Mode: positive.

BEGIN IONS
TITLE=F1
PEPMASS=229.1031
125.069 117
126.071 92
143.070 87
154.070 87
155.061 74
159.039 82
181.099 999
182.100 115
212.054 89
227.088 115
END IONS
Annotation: Tentative composition C10H17N2O2S+. tR 120 s.
Peaks:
  154.070 = C8H12NS+ (loss of C2H5NO2)
  181.099 = C9H13N2O2+ (loss of CH4S)
Chance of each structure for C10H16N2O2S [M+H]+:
  cyclo(methionylpropyl), CSCCC1NC(=O)C2CCCN2C1=O 29%
  other 71%

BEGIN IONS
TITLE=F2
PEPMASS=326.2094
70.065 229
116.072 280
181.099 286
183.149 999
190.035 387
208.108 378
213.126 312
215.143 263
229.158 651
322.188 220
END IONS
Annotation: Tentative composition C16H28N3O4+. This scan alone may not settle the call. tR 122 s.
Peaks:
  70.065 = C4H8N+
  116.072 = C5H10NO2+
  181.099 = C9H13N2O2+
  183.149 = C10H19N2O+
  208.108 = C10H14N3O2+
  215.143 = C15H19O+
Chance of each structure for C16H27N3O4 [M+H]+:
  Ile-Pro-Pro, CCC(C)C(N)C(=O)N1CCCC1C(=O)N1CCCC1C(=O)O 20%
  Leu-Pro-Pro, CC(C)CC(N)C(=O)N1CCCC1C(=O)N1CCCC1C(=O)O 19%
  other 61%

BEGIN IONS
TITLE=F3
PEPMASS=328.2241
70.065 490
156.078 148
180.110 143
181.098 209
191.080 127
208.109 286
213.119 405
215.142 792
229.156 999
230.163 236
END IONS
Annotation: Tentative composition C16H30N3O4+. tR 124 s.
Peaks:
  70.065 = C4H8N+
  181.098 = C9H13N2O2+
  215.142 = C15H19O+
  229.156 = C11H21N2O3+ (loss of C5H9NO)
Chance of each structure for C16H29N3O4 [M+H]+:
  Diprotin B, CC(C)CC(NC(=O)C1CCCN1C(=O)C(N)C(C)C)C(=O)O 31%
  CCC(C)C(NC(=O)C1CCCN1C(=O)C(N)C(C)C)C(=O)O 5%
  other 64%

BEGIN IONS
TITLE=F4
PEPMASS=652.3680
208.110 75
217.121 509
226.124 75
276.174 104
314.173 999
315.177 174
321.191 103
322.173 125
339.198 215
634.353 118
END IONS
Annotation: C30H50N7O9+; most likely C30H49N7O9 as [M+H]+. No structure assigned. Likely class: Polypeptides. tR 126 s.
Peaks:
  276.174 = C20H22N+
  634.353 = C30H48N7O8+ (loss of H2O)
Chance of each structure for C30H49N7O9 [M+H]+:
  CC(C)CC(NC(=O)C1CCCN1C(=O)C(N)CCC(N)=O)C(=O)N1CCCC1C(=O)N1CCCC1C(=O)NC(C(=O)O)C(C)O (in silico) 13%
  other 87%

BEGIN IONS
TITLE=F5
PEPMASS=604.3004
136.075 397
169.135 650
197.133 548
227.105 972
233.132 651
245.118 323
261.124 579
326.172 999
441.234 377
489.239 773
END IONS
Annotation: [M+H]+ of C29H41N5O9; probably beta-casochemotide-1, CC(C)C(NC(=O)C1CCCN1C(=O)C(N)Cc1ccc(O)cc1)C(=O)NC(CCC(=O)O)C(=O)N1CCCC1C(=O)O or a near isomer. Likely class: Polypeptides. tR 131 s.
Peaks:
  136.075 = C8H10NO+
  169.135 = C9H17N2O+
  197.133 = C15H17+
  233.132 = C18H17+
  245.118 = C15H17O3+
  261.124 = C14H17N2O3+
  489.239 = C24H33N4O7+
Chance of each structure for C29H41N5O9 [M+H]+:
  beta-casochemotide-1, CC(C)C(NC(=O)C1CCCN1C(=O)C(N)Cc1ccc(O)cc1)C(=O)NC(CCC(=O)O)C(=O)N1CCCC1C(=O)O 72%
  other 28%

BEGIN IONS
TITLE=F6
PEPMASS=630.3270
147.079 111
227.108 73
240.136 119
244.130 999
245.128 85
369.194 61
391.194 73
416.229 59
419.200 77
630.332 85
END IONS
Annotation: C30H44N7O8+; most likely C30H43N7O8 as [M+H]+. No structure assigned. This scan alone may not settle the call. tR 131 s.
Peaks:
  245.128 = C14H17N2O2+
  630.332 = C30H44N7O8+ (precursor)
Chance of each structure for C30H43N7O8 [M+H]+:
  NCCCCC(NC(=O)C1CCC(=O)N1)C(=O)NC(Cc1ccccc1)C(=O)N1CCCC1C(=O)NC(CCC(N)=O)C(=O)O (in silico) 19%
  other 81%

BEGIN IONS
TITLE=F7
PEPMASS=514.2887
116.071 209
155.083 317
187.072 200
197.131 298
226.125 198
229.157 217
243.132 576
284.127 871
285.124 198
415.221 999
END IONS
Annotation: C23H40N5O8+; most likely C23H39N5O8 as [M+H]+. No structure assigned. This scan alone may not settle the call. tR 132 s.
Peaks:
  116.071 = C5H10NO2+
  155.083 = C7H11N2O2+
  187.072 = C7H11N2O4+
  197.131 = C15H17+
  284.127 = C12H18N3O5+
  415.221 = C18H31N4O7+ (loss of C5H9NO)

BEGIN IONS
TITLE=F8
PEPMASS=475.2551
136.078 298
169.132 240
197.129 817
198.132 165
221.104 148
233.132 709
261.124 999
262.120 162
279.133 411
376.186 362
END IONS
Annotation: C24H35N4O6+; most likely C24H34N4O6 as [M+H]+. No structure assigned. This scan alone may not settle the call. tR 133 s.
Peaks:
  169.132 = C9H17N2O+
  197.129 = C10H17N2O2+
  233.132 = C18H17+
  261.124 = C14H17N2O3+
  262.120 = C13H16N3O3+
  376.186 = C19H26N3O5+ (loss of C5H9NO)
Chance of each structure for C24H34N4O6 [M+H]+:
  CC(C)C(N)C(=O)N1CCCC1C(=O)NC(Cc1ccc(O)cc1)C(=O)N1CCCC1C(=O)O (in silico) 16%
  other 84%

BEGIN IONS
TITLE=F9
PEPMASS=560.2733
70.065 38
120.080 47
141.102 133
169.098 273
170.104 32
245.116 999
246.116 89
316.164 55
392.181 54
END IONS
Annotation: [M+H]+ of C27H37N5O8; probably CC(N)C(=O)N1CCCC1C(=O)NC(Cc1ccccc1)C(=O)N1CCCC1C(=O)NC(CCC(=O)O)C(=O)O or a near isomer. tR 134 s.
Peaks:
  120.080 = C8H10N+
  141.102 = C7H13N2O+
  169.098 = C8H13N2O2+
Chance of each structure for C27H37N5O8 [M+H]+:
  CC(N)C(=O)N1CCCC1C(=O)NC(Cc1ccccc1)C(=O)N1CCCC1C(=O)NC(CCC(=O)O)C(=O)O 75%
  other 25%

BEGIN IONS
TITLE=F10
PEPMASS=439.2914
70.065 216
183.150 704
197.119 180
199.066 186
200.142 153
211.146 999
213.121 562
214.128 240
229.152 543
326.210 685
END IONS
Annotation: Tentative composition C22H39N4O5+. tR 135 s.
Peaks:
  70.065 = C4H8N+
  183.150 = C10H19N2O+
  197.119 = C11H17O3+
  229.152 = C11H21N2O3+

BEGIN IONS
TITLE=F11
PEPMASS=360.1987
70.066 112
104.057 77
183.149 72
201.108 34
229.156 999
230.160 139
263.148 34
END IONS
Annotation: Tentative composition C16H30N3O4S+. This scan alone may not settle the call. tR 136 s.
Peaks:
  70.066 = C4H8N+
  183.149 = C10H19N2O+
  229.156 = C11H21N2O3+
Chance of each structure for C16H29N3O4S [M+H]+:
  Met-Pro-Ile, CCC(C)C(NC(=O)C1CCCN1C(=O)C(N)CCSC)C(=O)O 18%
  Met-Pro-Leu, CSCCC(N)C(=O)N1CCCC1C(=O)NC(CC(C)C)C(=O)O 4%
  other 78%

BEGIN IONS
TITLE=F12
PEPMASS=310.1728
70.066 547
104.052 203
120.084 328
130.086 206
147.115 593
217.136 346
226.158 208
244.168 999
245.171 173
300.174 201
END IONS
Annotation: Tentative composition C19H21FN3+. This scan alone may not settle the call. Some main peaks are unassigned, so the spectrum may be mixed. tR 138 s.

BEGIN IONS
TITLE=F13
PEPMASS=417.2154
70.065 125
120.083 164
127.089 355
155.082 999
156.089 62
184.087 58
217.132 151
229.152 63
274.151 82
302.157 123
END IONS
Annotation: Tentative composition C21H29N4O5+. tR 141 s.
Peaks:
  70.065 = C4H8N+
  155.082 = C7H11N2O2+
  184.087 = C11H10N3+
  217.132 = C13H17N2O+
  229.152 = C11H21N2O3+
Chance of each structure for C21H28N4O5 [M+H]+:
  NC(Cc1ccccc1)C(=O)N1CCCC1C(=O)NCC(=O)N1CCCC1C(=O)O 21%
  NCC(=O)N1CCCC1C(=O)NC(Cc1ccccc1)C(=O)N1CCCC1C(=O)O (in silico) 4%
  other 75%

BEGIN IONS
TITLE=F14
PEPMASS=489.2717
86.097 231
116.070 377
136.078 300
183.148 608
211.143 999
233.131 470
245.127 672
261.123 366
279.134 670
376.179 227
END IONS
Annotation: Tentatively CC(C)CC(N)C(=O)N1CCCC1C(=O)NC(Cc1ccc(O)cc1)C(=O)N1CCCC1C(=O)O or a related isomer (C25H36N4O6, [M+H]+). Likely class: Polypeptides. tR 141 s.
Peaks:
  86.097 = C5H12N+
  116.070 = C5H10NO2+
  183.148 = C10H19N2O+
  211.143 = C11H19N2O2+
  233.131 = C18H17+
  261.123 = C14H17N2O3+
  279.134 = C14H19N2O4+
Chance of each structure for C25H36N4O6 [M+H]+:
  CC(C)CC(N)C(=O)N1CCCC1C(=O)NC(Cc1ccc(O)cc1)C(=O)N1CCCC1C(=O)O 38%
  CCC(C)C(N)C(=O)N1CCCC1C(=O)NC(Cc1ccc(O)cc1)C(=O)N1CCCC1C(=O)O (in silico) 6%
  other 56%

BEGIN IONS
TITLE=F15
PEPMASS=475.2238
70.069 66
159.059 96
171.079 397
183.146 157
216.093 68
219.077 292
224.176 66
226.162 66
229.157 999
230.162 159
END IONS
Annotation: C20H35N4O7S+; most likely C20H34N4O7S as [M+H]+. No structure assigned. This scan alone may not settle the call. tR 143 s.
Peaks:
  159.059 = C6H11N2OS+
  224.176 = C12H22N3O+
  226.162 = C13H24NS+

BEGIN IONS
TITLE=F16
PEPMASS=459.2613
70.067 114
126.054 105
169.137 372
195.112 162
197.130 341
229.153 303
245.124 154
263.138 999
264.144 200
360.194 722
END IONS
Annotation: Tentative composition C24H35N4O5+. This scan alone may not settle the call. tR 143 s.
Peaks:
  126.054 = C6H8NO2+
  195.112 = C10H15N2O2+
  197.130 = C10H17N2O2+
  229.153 = C11H21N2O3+
  245.124 = C9H17N4O4+
  263.138 = C14H19N2O3+
  360.194 = C19H26N3O4+ (loss of C5H9NO)
Chance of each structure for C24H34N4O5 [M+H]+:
  CC(C)C(N)C(=O)N1CCCC1C(=O)N1CCCC1C(=O)NC(Cc1ccccc1)C(=O)O (in silico) 8%
  CC(C)C(NC(=O)C1CCCN1)C(=O)N1CCCC1C(=O)NC(Cc1ccccc1)C(=O)O (in silico) 4%
  other 88%

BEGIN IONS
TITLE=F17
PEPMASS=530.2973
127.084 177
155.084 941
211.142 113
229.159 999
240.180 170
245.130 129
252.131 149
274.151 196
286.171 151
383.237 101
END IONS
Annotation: Tentatively CCC(C)C(NC(=O)C1CCCN1C(=O)CNC(=O)C1CCCN1C(=O)C(N)Cc1ccccc1)C(=O)O or a related isomer (C27H39N5O6, [M+H]+). Likely class: Polypeptides. This scan alone may not settle the call. tR 148 s.
Peaks:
  155.084 = C12H11+
  229.159 = C16H21O+
  240.180 = C11H22N5O+
  274.151 = C10H20N5O4+
  286.171 = C8H24N5O6+
Chance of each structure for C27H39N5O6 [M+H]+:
  CCC(C)C(NC(=O)C1CCCN1C(=O)CNC(=O)C1CCCN1C(=O)C(N)Cc1ccccc1)C(=O)O 29%
  CC(C)CC(NC(=O)C1CCCN1C(=O)CNC(=O)C1CCCN1C(=O)C(N)Cc1ccccc1)C(=O)O (in silico) 7%
  CCC(C)C(NC(=O)C1CCCN1C(=O)C(Cc1ccccc1)NC(=O)C1CCCN1C(=O)CN)C(=O)O 3%
  other 61%

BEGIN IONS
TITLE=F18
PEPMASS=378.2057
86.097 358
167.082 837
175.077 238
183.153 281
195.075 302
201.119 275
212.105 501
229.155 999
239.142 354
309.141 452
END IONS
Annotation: Tentative composition C16H32N3O5S+. This ion alone may not settle the call. tR 149 s.
Peaks:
  86.097 = C5H12N+
  167.082 = C8H11N2O2+
  175.077 = C11H11O2+
  195.075 = C9H11N2O3+
  229.155 = C11H21N2O3+

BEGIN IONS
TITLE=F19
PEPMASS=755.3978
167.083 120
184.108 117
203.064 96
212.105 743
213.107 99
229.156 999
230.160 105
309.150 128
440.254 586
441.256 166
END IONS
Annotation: C33H55N8O12+; most likely C33H54N8O12 as [M+H]+. No structure assigned. tR 151 s.
Peaks:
  167.083 = C8H11N2O2+
  184.108 = C8H14N3O2+

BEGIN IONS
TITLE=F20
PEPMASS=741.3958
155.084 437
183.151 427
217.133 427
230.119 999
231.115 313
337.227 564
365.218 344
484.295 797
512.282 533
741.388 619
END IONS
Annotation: Tentatively CCC(C)C(NC(=O)C1CCCN1C(=O)CNC(=O)C1CCCN1C(=O)C(N)Cc1ccccc1)C(=O)N1CCCC1C(=O)NC(CC(N)=O)C(=O)O or a related isomer (C36H52N8O9, [M+H]+). tR 151 s.
Peaks:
  155.084 = C12H11+
  183.151 = C10H19N2O+
  217.133 = C13H17N2O+
  741.388 = C36H53N8O9+ (precursor)
Chance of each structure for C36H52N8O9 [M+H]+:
  CCC(C)C(NC(=O)C1CCCN1C(=O)CNC(=O)C1CCCN1C(=O)C(N)Cc1ccccc1)C(=O)N1CCCC1C(=O)NC(CC(N)=O)C(=O)O 61%
  CC(C)CC(NC(=O)C1CCCN1C(=O)CNC(=O)C1CCCN1C(=O)C(N)Cc1ccccc1)C(=O)N1CCCC1C(=O)NC(CC(N)=O)C(=O)O (in silico) 3%
  other 36%

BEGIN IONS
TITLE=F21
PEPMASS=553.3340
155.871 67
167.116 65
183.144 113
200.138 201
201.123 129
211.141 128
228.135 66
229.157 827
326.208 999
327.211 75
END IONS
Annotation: C26H45N6O7+; most likely C26H44N6O7 as [M+H]+. No structure assigned. This scan alone may not settle the call. tR 153 s.
Peaks:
  201.123 = C9H17N2O3+
  211.141 = C6H19N4O4+
  228.135 = C10H18N3O3+
Chance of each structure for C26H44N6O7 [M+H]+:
  CCC(C)C(NC(=O)C(N)CC(N)=O)C(=O)N1CCCC1C(=O)N1CCCC1C(=O)NC(CC(C)C)C(=O)O 25%
  CCC(C)C(NC(=O)C1CCCN1C(=O)C1CCCN1C(=O)C(NC(=O)C(N)CC(N)=O)C(C)CC)C(=O)O (in silico) 7%
  other 68%

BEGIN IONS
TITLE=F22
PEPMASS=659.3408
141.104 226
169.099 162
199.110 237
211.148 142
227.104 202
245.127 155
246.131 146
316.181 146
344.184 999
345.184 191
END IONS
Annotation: C32H47N6O9+; most likely C32H46N6O9 as [M+H]+. No structure assigned. This scan alone may not settle the call. tR 153 s.
Peaks:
  141.104 = C7H13N2O+
  169.099 = C13H13+
  211.148 = C16H19+
  246.131 = C11H20NO5+
Chance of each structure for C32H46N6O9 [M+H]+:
  CC(N)C(=O)N1CCCC1C(=O)NC(Cc1ccccc1)C(=O)N1CCCC1C(=O)NC(CCC(=O)O)C(=O)NC(C(=O)O)C(C)C (in silico) 20%
  other 80%

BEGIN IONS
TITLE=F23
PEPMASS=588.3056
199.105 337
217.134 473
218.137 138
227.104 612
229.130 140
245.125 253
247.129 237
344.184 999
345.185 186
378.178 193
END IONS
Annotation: C29H42N5O8+; most likely C29H41N5O8 as [M+H]+. No structure assigned. This scan alone may not settle the call. tR 156 s.
Peaks:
  199.105 = C4H15N4O5+
  217.134 = C13H17N2O+
  227.104 = C10H15N2O4+
  229.130 = C9H17N4O3+
  245.125 = C9H17N4O4+
  247.129 = C10H19N2O5+

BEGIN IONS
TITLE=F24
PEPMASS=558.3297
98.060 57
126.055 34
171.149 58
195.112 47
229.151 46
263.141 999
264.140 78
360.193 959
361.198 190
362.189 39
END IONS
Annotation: [M+H]+ of C29H43N5O6; probably CC(C)C(N)C(=O)NC(C(=O)N1CCCC1C(=O)N1CCCC1C(=O)NC(Cc1ccccc1)C(=O)O)C(C)C or a near isomer. Likely class: Polypeptides. tR 158 s.
Peaks:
  98.060 = C5H8NO+
  171.149 = C9H19N2O+
  195.112 = C10H15N2O2+
  264.140 = C18H18NO+
  360.193 = C19H26N3O4+
Chance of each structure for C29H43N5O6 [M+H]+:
  CC(C)C(N)C(=O)NC(C(=O)N1CCCC1C(=O)N1CCCC1C(=O)NC(Cc1ccccc1)C(=O)O)C(C)C 77%
  other 23%

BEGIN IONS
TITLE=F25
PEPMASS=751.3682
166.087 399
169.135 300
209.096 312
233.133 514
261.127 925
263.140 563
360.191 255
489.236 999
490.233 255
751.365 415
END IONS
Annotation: Tentatively CC(C)C(NC(=O)C1CCCN1C(=O)C(N)Cc1ccc(O)cc1)C(=O)NC(CCC(=O)O)C(=O)N1CCCC1C(=O)NC(Cc1ccccc1)C(=O)O or a related isomer (C38H50N6O10, [M+H]+). This scan alone may not settle the call. tR 164 s.
Peaks:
  166.087 = C9H12NO2+
  169.135 = C9H17N2O+
  209.096 = C15H13O+
  233.133 = C18H17+
  263.140 = C14H19N2O3+
  751.365 = C38H51N6O10+ (precursor)
Chance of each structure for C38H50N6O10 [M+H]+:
  CC(C)C(NC(=O)C1CCCN1C(=O)C(N)Cc1ccc(O)cc1)C(=O)NC(CCC(=O)O)C(=O)N1CCCC1C(=O)NC(Cc1ccccc1)C(=O)O 54%
  other 46%

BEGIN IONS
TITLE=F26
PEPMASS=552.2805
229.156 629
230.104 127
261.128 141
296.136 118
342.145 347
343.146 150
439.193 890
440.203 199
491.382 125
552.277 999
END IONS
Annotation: C27H39N5NaO6+; most likely C27H39N5O6 as [M+Na]+. No structure assigned. This scan alone may not settle the call. tR 168 s.
Chance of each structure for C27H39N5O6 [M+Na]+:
  CC(C)CC(NC(=O)C1CCCN1C(=O)C(Cc1ccccc1)NC(=O)C1CCCN1C(=O)CN)C(=O)O 4%
  CCC(C)C(NC(=O)C1CCCN1C(=O)C(Cc1ccccc1)NC(=O)C1CCCN1C(=O)CN)C(=O)O 4%
  CCC(C)C(NC(=O)C1CCCN1C(=O)C(Cc1ccccc1)NC(=O)CNC(=O)C1CCCN1)C(=O)O (in silico) 4%
  other 88%

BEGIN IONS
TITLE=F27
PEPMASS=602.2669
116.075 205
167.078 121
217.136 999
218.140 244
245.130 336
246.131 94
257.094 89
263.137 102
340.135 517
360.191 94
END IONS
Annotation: C29H40N5O7S+; most likely C29H39N5O7S as [M+H]+. No structure assigned. This scan alone may not settle the call. tR 174 s.
Chance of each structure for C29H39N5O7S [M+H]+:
  CSCCC(NC(=O)C1CCC(=O)N1)C(=O)N1CCCC1C(=O)NC(Cc1ccccc1)C(=O)N1CCCC1C(=O)O (in silico) 16%
  other 84%

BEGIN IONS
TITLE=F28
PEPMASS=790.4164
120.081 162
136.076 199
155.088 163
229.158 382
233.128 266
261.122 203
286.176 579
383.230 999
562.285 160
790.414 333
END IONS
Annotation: Tentatively CCC(C)C(NC(=O)C1CCCN1C(=O)CNC(=O)C1CCCN1C(=O)C(Cc1ccccc1)NC(=O)C1CCCN1C(=O)C(N)Cc1ccc(O)cc1)C(=O)O or a related isomer (C41H55N7O9, [M+H]+). tR 174 s.
Peaks:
  120.081 = C8H10N+
  136.076 = C8H10NO+
  229.158 = C16H21O+
  233.128 = C13H17N2O2+
  790.414 = C41H56N7O9+ (precursor)
Chance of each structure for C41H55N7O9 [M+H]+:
  CCC(C)C(NC(=O)C1CCCN1C(=O)CNC(=O)C1CCCN1C(=O)C(Cc1ccccc1)NC(=O)C1CCCN1C(=O)C(N)Cc1ccc(O)cc1)C(=O)O 65%
  other 35%

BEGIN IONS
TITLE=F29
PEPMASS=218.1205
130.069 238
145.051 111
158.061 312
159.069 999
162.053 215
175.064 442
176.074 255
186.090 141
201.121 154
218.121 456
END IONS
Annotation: Tentative composition C13H16NO2+. This scan alone may not settle the call. tR 176 s.
Peaks:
  158.061 = C10H8NO+ (loss of C3H8O)
  162.053 = C9H8NO2+ (loss of C4H8)
  186.090 = C12H12NO+ (loss of CH4O)
Chance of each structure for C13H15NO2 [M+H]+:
  2-butyl-1-hydroxyquinolin-4-one, CCCCc1cc(=O)c2ccccc2n1O 7%
  CC(C)Cc1cc(=O)c2ccccc2n1O (in silico) 3%
  other 90%

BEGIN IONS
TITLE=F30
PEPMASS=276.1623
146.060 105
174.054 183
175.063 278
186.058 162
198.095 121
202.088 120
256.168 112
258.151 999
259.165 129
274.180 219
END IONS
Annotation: Tentative composition C16H22NO3+. This scan alone may not settle the call. tR 199 s.
Peaks:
  146.060 = C9H8NO+
  174.054 = C10H8NO2+
  202.088 = C12H12NO2+ (loss of C4H10O)
  258.151 = C16H20NO2+ (loss of H2O)

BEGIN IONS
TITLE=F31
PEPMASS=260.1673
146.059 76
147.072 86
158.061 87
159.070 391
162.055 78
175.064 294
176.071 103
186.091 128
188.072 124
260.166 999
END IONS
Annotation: Probably not a sample metabolite as such: calcium adduct ion, CaC15H26N+. tR 203 s.

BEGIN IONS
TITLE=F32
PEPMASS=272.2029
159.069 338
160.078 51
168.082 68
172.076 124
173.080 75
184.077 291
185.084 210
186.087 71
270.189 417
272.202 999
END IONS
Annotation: Tentative composition C18H26NO+. This scan alone may not settle the call. tR 229 s.

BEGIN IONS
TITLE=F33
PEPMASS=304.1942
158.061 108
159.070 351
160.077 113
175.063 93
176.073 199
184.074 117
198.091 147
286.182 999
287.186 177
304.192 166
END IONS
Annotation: Tentative composition C18H26NO3+. tR 233 s.
Peaks:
  158.061 = C10H8NO+
  160.077 = C10H10NO+
  286.182 = C18H24NO2+ (loss of H2O)
  304.192 = C18H26NO3+ (precursor)

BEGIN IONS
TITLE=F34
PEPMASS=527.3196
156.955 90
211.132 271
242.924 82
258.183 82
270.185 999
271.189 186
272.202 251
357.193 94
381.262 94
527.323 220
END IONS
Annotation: Tentatively Rha-C10-C10, CCCCCCCC(CC(=O)O)OC(=O)CC(CCCCCCC)OC1OC(C)C(O)C(O)C1O or a related isomer (C26H48O9, [M+Na]+). tR 244 s.
Peaks:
  357.193 = C18H29O7+
  381.262 = C20H38NaO5+
  527.323 = C26H48NaO9+ (precursor)
Chance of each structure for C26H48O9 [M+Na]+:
  Rha-C10-C10, CCCCCCCC(CC(=O)O)OC(=O)CC(CCCCCCC)OC1OC(C)C(O)C(O)C1O 63%
  other 37%

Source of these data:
Sample origin: Pseudomonas aeruginosa
Instrument: microTOF LC
Preparation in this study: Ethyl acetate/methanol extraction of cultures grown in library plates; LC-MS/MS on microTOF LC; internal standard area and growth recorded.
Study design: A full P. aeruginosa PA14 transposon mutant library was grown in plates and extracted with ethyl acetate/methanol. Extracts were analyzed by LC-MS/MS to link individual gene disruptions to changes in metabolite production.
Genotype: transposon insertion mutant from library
Strain: PA14
Extract: ethyl acetate/methanol
Data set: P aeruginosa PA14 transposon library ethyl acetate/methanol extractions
